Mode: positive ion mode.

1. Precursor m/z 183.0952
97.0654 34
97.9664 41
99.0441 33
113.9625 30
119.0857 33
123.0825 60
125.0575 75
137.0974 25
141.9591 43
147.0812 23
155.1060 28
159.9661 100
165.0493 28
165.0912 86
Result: By mass alone: 119.0857 C9H11+. Observed at 90 s.

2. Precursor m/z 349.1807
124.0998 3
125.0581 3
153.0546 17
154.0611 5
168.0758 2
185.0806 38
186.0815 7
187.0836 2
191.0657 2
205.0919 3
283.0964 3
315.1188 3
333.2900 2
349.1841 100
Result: By mass alone: 168.0758 C7H10N3O2+, 153.0546 C8H9O3+. Observed at 125 s.

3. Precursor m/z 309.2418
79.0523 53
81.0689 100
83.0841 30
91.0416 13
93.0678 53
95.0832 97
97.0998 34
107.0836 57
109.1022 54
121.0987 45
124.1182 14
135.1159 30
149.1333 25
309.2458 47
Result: Ion formula C19H33O3+; adduct and structure open. This scan alone may not settle the call. Some main peaks are unassigned, so the spectrum may be mixed. Observed at 375 s.

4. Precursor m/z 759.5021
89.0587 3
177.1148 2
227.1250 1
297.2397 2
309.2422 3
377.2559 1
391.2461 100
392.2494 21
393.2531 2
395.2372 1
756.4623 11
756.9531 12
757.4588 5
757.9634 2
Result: Best ion formula, uncertain: C42H72NaO10+. Observed at 375 s.

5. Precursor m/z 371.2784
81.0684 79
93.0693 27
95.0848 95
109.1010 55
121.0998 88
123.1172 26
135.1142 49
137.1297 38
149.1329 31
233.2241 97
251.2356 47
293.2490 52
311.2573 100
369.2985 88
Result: Best ion formula, uncertain: C21H39O5+. This scan alone may not settle the call. Observed at 415 s.

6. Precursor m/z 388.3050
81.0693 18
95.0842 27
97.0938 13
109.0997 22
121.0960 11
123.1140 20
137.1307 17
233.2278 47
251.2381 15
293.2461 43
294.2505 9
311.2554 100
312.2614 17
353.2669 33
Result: Mass differences fit H2O + NH3 to 353.2669. By mass alone: 81.0693 C6H9+. Observed at 416 s.

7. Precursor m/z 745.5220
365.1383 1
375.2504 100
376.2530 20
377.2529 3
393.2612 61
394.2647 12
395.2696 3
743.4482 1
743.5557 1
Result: Tentative formulas, best first: C37H78O12P+ (93% of fragment height). Observed at 417 s.

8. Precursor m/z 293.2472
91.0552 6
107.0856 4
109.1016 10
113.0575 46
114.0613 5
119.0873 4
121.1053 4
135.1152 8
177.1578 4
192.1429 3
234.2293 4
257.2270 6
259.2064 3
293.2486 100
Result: Best ion formula, uncertain: C19H33O2+. Observed at 417 s.

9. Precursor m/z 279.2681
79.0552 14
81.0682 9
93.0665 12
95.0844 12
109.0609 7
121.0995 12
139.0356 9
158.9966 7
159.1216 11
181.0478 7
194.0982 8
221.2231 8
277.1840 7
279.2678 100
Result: Ion formula C19H35O+; adduct and structure open. This scan alone may not settle the call. Observed at 457 s.

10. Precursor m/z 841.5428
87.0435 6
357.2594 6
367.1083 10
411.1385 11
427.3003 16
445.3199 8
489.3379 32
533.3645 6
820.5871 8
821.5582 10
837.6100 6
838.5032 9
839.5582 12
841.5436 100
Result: By mass alone: 87.0435 C4H7O2+. Observed at 465 s.

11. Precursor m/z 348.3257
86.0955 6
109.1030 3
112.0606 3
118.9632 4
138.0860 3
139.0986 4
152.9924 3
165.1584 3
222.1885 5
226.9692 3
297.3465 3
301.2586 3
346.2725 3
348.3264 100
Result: Best ion formula, uncertain: C23H42NO+. Observed at 494 s.

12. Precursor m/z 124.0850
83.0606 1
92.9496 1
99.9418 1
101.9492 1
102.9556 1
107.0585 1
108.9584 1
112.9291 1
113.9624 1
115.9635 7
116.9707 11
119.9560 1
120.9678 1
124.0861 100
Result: Mass differences fit NH3 to 107.0585. Observed at 664 s.

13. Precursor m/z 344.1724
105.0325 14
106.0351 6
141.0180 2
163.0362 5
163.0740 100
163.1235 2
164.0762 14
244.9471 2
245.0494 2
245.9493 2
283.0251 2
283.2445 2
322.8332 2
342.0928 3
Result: Best ion formula, uncertain: C16H26NO7+. This scan alone may not settle the call. Observed at 705 s.

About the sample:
Organism or sample type: Homo sapiens
Mass spectrometer: maXis
Sample metadata: material: feces
Study: Danone fermentation study
